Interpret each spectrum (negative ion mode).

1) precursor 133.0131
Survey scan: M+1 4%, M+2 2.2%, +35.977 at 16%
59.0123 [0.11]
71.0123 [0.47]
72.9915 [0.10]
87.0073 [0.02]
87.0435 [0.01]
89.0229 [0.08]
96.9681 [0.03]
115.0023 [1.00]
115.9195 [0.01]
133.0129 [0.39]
Neutral losses: H2O to 115.0023, C2H4O2 to 72.9915, C2H2O3 to 59.0123. No formula scored well. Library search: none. Retention 0.2 min. Energy setting: 32.5.

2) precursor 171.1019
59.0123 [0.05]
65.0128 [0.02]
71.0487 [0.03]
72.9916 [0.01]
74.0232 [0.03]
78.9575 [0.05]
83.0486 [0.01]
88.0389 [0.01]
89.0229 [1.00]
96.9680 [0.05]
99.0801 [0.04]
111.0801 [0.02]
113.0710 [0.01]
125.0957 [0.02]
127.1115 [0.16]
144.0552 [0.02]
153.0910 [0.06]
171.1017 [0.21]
Best ion formula, uncertain: C9H15O3-. Much of the strong signal is not assigned to this ion. The spectrum may be mixed. Retention 0.3 min. Energy setting: 32.5.

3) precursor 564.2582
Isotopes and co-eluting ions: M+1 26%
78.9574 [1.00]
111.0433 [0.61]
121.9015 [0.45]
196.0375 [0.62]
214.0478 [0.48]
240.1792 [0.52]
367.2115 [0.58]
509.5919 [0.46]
Best ion formula, uncertain: C25H43NO11P-. Much of the strong signal is not assigned to this ion. Retention 0.4 min. Energy setting: 32.5.

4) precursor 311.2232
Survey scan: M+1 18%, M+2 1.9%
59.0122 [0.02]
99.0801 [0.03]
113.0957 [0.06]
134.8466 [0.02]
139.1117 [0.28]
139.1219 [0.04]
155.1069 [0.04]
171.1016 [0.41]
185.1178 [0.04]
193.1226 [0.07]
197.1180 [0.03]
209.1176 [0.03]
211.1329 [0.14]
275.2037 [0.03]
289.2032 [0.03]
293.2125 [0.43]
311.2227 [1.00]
The ion is C18H31O4-. This scan alone may not settle the call. Retention 0.7 min. Energy setting: 32.5.
Peak assignments: 311.2227 C18H31O4- (precursor); 293.2125 C18H29O3- (H2O lost); 211.1329 C12H19O3-; 209.1176 C12H17O3-; 197.1180 C11H17O3-; 193.1226 C12H17O2-; 185.1178 C10H17O3-; 171.1016 C9H15O3-; 155.1069 C9H15O2-

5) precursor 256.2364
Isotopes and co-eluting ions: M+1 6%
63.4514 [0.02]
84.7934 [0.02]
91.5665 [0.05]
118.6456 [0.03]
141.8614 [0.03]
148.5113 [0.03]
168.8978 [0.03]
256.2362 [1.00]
Best ion formula, uncertain: C16H31O2-. What was isolated is the M+1 isotope of that ion. Retention 1.6 min. Energy setting: 32.5.

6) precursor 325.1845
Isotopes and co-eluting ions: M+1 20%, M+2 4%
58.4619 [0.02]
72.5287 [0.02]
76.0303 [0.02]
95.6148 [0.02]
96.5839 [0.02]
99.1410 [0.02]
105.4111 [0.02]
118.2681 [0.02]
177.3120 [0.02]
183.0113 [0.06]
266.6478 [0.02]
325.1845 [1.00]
The ion is C18H29O3S-. This scan alone may not settle the call. Retention 1.7 min. Energy setting: 32.5.

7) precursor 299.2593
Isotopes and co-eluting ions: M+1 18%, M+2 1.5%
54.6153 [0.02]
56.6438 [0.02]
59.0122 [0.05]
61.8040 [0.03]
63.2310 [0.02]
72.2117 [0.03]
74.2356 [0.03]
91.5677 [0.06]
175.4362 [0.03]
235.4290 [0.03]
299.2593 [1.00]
Best ion formula, uncertain: C18H35O3-. This scan alone may not settle the call. Retention 1.8 min. Energy setting: 32.5.

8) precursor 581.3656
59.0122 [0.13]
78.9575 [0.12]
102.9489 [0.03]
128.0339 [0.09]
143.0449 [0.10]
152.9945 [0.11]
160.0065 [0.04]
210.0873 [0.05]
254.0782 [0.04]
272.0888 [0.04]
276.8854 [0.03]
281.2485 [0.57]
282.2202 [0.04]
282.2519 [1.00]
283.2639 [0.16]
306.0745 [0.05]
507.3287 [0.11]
The ion is C28H55NO9P-. What was isolated is the M+1 isotope of that ion. The spectrum may be mixed. Retention 2.2 min. Energy setting: 32.5.

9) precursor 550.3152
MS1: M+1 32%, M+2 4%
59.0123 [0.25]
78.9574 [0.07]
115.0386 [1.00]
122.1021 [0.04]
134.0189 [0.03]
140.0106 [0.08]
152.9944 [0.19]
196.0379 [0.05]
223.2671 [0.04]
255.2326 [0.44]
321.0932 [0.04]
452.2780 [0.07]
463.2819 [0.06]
Best ion formula, uncertain: C26H49NO9P-. This ion alone may not settle the call. Retention 2.2 min. Energy setting: 32.5.

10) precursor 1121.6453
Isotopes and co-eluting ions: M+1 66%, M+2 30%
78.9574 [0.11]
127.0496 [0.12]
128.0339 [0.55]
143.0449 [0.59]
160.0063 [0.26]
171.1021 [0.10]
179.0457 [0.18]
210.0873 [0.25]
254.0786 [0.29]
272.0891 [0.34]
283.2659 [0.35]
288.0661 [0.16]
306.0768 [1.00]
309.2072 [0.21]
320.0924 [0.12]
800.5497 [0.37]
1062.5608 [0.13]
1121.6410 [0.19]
Fragments with one fitting formula: 171.1021 C9H15O3-. No formula scored well. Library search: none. Retention 2.3 min. Energy setting: 32.5.

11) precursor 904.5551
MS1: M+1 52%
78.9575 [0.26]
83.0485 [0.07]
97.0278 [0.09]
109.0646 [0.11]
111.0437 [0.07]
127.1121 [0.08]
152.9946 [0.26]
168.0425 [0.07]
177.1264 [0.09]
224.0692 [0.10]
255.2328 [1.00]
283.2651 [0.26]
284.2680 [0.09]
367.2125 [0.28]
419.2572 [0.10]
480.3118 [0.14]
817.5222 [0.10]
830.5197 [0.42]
[M+CH3COO]- of C44H80NO12P; a weak lead is CCCCCCCCCCCCCCCC(=O)OCC(COP(=O)([O-])OCC[N+](C)(C)C)OC(=O)CCCC=CCC1C2CC(OO2)C1C=CC(CCCCC)OO or something close to it. Retention 2.5 min. Energy setting: 32.5.
Structure candidates for C44H80NO12P [M+CH3COO]-, most likely first: CCCCCCCCCCCCCCCC(=O)OCC(COP(=O)([O-])OCC[N+](C)(C)C)OC(=O)CCCC=CCC1C2CC(OO2)C1C=CC(CCCCC)OO 0.33; CCC=CCC(O)C=CC1OC(O)CC(O)C1CC=CCCCC(=O)OC(COC(=O)CCCCCCCCCCCCCCC)COP(=O)([O-])OCC[N+](C)(C)C 0.18; none of these 0.49
Peak assignments: 830.5197 C43H77NO12P- (C3H6O2 lost); 817.5222 C43H78O12P- (C3H5NO2 lost); 480.3118 C30H42NO4-; 419.2572 C21H40O6P-; 367.2125 C20H31O6-; 255.2328 C16H31O2-; 224.0692 C7H15NO5P-; 168.0425 C4H11NO4P-; 127.1121 C8H15O-

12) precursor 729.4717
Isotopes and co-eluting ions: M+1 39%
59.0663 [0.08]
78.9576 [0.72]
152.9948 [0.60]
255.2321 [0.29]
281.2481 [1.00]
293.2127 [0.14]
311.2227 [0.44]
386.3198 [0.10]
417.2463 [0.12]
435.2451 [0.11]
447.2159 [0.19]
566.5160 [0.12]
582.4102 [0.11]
Best ion formula, uncertain: C39H70O10P-. Retention 2.6 min. Energy setting: 32.5.
Peak assignments: 447.2159 C21H36O8P-; 311.2227 C18H31O4-; 293.2127 C18H29O3-; 281.2481 C18H33O2-; 255.2321 C16H31O2-; 152.9948 C3H6O5P-

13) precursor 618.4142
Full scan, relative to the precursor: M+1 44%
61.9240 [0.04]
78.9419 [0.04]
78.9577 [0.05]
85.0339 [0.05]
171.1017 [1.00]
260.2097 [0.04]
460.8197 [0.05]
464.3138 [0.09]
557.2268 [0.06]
Best ion formula, uncertain: C32H61NO8P-. Retention 2.7 min. Energy setting: 32.5.
Peak assignments: 464.3138 C23H47NO6P-; 171.1017 C9H15O3-

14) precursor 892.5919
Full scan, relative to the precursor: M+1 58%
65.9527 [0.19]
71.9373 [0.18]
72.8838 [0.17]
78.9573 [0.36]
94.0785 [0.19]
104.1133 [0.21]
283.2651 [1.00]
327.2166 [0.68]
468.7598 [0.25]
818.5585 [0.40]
Best ion formula, uncertain: C46H87NO13P-. This ion alone may not settle the call. Retention 2.7 min. Energy setting: 32.5.

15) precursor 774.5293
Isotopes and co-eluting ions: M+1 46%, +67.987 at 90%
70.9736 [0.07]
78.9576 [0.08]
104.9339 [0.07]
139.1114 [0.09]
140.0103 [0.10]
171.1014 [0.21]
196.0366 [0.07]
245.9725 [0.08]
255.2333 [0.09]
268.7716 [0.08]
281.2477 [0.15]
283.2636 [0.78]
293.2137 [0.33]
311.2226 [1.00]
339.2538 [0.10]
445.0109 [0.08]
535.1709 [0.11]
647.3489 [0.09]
Likely the lipid PE 36:2;O2 (C41H78NO10P, [M-H]-). Retention 2.8 min. Energy setting: 32.5.
Peak assignments: 339.2538 C20H35O4-; 311.2226 C18H31O4-; 293.2137 C21H27N-•; 283.2636 C18H35O2-; 281.2477 C18H33O2-; 255.2333 C16H31O2-

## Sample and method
Sample origin: Homo sapiens
Mass spectrometer: Thermo Q Exactive Orbitrap
Run details: extract: methanol; material: whole blood; clinical group: healthy control; method: reversed-phase C18, negative mode; sample source: Whole blood; disease state: Healthy control
Data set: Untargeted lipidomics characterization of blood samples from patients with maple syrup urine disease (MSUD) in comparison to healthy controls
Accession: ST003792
